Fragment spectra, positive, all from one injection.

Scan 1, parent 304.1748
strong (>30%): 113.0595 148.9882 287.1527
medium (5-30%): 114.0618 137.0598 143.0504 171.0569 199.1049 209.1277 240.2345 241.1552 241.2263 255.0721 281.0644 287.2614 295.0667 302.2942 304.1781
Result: Best ion formula, uncertain: C14H26NO6+. This scan alone may not settle the call. Retention time: 4.6 min.

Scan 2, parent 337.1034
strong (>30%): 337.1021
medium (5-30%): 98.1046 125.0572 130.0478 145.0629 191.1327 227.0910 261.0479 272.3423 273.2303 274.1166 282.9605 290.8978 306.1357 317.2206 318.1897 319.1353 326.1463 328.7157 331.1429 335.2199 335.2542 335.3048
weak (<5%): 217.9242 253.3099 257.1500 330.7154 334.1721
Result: The ion is C18H18NaO5+. This ion alone may not settle the call. Retention time: 4.8 min.

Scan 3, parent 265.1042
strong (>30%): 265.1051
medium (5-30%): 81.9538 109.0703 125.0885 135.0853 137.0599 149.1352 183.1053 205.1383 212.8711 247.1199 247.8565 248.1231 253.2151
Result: Best ion formula, uncertain: C12H18NaO5+. This ion alone may not settle the call. Much of the strong signal is not assigned to this ion. Retention time: 4.7 min.

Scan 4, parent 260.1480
strong (>30%): 113.0595 [C6H9O2+]
medium (5-30%): 81.0691 [C6H9+] 114.0638 125.0617 [C7H9O2+] 161.0144 183.1185 191.0639 207.1338 223.9271 235.1257 237.0872 249.0680 253.1103 253.1357 257.0702
weak (<5%): 243.1181
Result: Best ion formula, uncertain: C12H22NO5+. Retention time: 4.5 min.

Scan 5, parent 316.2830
strong (>30%): 250.2493 280.2631 [C18H34NO+ (loss of 2 H2O)]
medium (5-30%): 83.0480 [C5H7O+] 83.0898 86.0584 [C4H8NO+] 93.0602 94.0620 95.0857 [C7H11+] 111.1137 148.9916 149.0621 149.0956 [C10H13O+] 149.1253 150.0582 197.1958 200.1994 [C12H26NO+] 214.2150 [C13H28NO+] 232.2275 [C13H30NO2+ (loss of C5H8O)] 242.1117 245.1361 248.2280 251.2557 256.1164 260.2366 265.2703 275.0868 275.1429 278.2511 281.2633 287.0453 287.1533 298.2761 [C18H36NO2+ (loss of H2O)] 299.2204 299.2762 301.1422 316.2835 [C18H38NO3+ (precursor)]
Result: Best ion formula, uncertain: C18H38NO3+. Retention time: 4.8 min.
Candidates, with the chance of each: FA 18:1+1O, CCCCCCCCC1OC1CCCCCCCC(=O)O as [M+NH4]+ 9%; CC1NC(CCCCCCCCCCC(O)CO)CCC1O as [M+H]+ 4%; none of these 87%

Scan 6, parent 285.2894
strong (>30%): 240.2316 [C15H30NO+ (loss of C2H7N)] 285.2902 [C17H37N2O+ (precursor)]
medium (5-30%): 97.0719 113.0599 171.1379 183.1734 [C12H23O+] 209.1337 241.2294 [C14H29N2O+ (loss of C3H8)] 255.1010 276.1319
weak (<5%): 99.0419 120.1491 133.0148 175.0285 199.0966 218.9341 221.1940 223.9184 236.1072 240.0465 265.0177 265.1409 267.0999 269.0759 269.1902 279.8307
Result: Ion C17H37N2O+, likely [M+H]+ of C17H36N2O; structure open. This scan alone may not settle the call. Retention time: 4.7 min.
Candidates for C17H36N2O [M+H]+, with the chance of each: N-[2-(dimethylamino)ethyl]tridecanamide, CCCCCCCCCCCCC(=O)NCCN(C)C 13%; N-[3-(Dimethylamino)propyl]dodecanamide, CCCCCCCCCCCC(=O)NCCCN(C)C 7%; N-[3-(ethylamino)propyl]dodecanamide, CCCCCCCCCCCC(=O)NCCCNCC 6%; none of these 74%

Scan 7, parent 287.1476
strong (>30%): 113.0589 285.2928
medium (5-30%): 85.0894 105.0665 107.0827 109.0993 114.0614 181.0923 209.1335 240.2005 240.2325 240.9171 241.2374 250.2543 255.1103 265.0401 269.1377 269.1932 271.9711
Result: Best ion formula, uncertain: C14H23O6+. This ion alone may not settle the call. Much of the strong signal is not assigned to this ion. Retention time: 4.6 min.

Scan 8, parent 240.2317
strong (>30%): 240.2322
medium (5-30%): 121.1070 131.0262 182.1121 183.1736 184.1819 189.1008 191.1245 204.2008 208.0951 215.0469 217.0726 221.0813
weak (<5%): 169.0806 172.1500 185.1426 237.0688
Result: Best ion formula, uncertain: C15H30NO+. This scan alone may not settle the call. Retention time: 4.6 min.

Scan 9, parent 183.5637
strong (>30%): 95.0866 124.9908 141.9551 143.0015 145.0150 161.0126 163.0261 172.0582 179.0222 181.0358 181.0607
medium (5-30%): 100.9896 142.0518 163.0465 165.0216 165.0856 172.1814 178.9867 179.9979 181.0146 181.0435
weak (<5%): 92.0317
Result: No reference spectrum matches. No confident formula. Retention time: 4.6 min.

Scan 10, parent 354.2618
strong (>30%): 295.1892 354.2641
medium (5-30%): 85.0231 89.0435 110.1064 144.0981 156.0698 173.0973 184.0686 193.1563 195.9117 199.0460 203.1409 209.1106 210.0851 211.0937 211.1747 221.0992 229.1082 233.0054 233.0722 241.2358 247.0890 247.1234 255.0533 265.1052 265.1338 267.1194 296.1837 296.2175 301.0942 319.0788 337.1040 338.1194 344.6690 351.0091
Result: Best ion formula, uncertain: C20H36NO4+. This scan alone may not settle the call. Much of the strong signal is not assigned to this ion. Retention time: 4.7 min.

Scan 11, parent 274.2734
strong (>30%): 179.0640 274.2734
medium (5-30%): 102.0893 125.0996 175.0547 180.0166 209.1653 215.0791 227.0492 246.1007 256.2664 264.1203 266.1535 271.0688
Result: Best ion formula, uncertain: C16H36NO2+. This scan alone may not settle the call. Much of the strong signal is not assigned to this ion. Retention time: 4.7 min.

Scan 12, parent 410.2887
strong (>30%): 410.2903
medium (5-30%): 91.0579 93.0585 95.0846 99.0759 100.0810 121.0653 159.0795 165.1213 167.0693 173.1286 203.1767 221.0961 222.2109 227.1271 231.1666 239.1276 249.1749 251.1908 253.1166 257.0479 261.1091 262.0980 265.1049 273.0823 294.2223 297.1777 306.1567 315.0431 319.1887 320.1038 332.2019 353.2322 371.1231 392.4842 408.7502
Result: The ion is C21H41NNaO5+. This ion alone may not settle the call. Retention time: 4.5 min.

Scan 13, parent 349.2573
strong (>30%): 113.0591 [C6H9O2+] 157.1219 [C9H17O2+]
medium (5-30%): 99.0827 99.1033 101.0977 [C6H13O+] 113.0281 113.0895 114.0606 115.0726 117.0887 157.1739 158.1281 175.1206 175.1391 193.0649 197.1316 211.0734 215.1317 215.1643 [C12H23O3+] 216.1702 233.0630 250.1536 251.1783 258.9609 263.0566 273.2071 [C15H29O4+ (loss of C3H8O2)] 277.0591 280.8809 284.1378 291.2140 [C15H31O5+ (loss of C3H6O)] 300.1238 302.1213 303.0912 331.1902 349.2574 [C18H37O6+ (precursor)]
weak (<5%): 156.8993
Result: The ion is C18H37O6+. This scan alone may not settle the call. Retention time: 4.6 min.

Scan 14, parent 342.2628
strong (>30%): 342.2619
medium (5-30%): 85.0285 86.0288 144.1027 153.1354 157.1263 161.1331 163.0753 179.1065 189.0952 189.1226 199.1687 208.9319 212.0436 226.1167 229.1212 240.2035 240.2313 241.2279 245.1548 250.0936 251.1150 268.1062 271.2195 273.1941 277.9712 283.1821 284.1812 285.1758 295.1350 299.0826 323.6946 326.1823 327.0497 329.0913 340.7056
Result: Best ion formula, uncertain: C19H36NO4+. Retention time: 4.7 min.

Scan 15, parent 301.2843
strong (>30%): 240.2324 [C15H30NO+ (loss of C2H7NO)] 301.2853 [C17H37N2O2+ (precursor)]
medium (5-30%): 113.0602 [C6H9O2+] 117.0607 137.0622 148.9944 183.1738 [C12H23O+] 190.1677 205.0442 219.9193 228.1519 237.0138 241.2378 242.2405 243.9436 245.0678 255.2091 268.0087 279.7707 281.1548 281.2249 282.1641 285.1122 291.1563 293.1339 299.2999
weak (<5%): 287.1435
Result: Ion C17H37N2O2+, likely [M+H]+ of C17H36N2O2; structure open. This scan alone may not settle the call. Retention time: 4.7 min.
Candidates for C17H36N2O2 [M+H]+, with the chance of each: lauramidopropyl dimethylamine oxide, CCCCCCCCCCCC(=O)NCCC[N+](C)(C)[O-] 45%; none of these 55%

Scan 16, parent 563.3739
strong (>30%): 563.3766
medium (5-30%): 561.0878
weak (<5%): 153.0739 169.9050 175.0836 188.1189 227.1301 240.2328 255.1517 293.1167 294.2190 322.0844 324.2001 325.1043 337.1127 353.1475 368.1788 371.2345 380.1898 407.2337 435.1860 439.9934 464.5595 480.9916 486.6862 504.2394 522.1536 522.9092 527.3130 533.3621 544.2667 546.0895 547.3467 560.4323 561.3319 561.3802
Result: Best ion formula, uncertain: C27H56NaO10+. This ion alone may not settle the call. Retention time: 4.7 min.

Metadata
Species: Homo sapiens
Acquired on: maXis
Sample metadata: time: Week 5; material: skin swab, armpit; method: reverse phase C18, positive ESI, Maxis Impact II; clinical group: healthy
Dataset: Lululemon clothes study
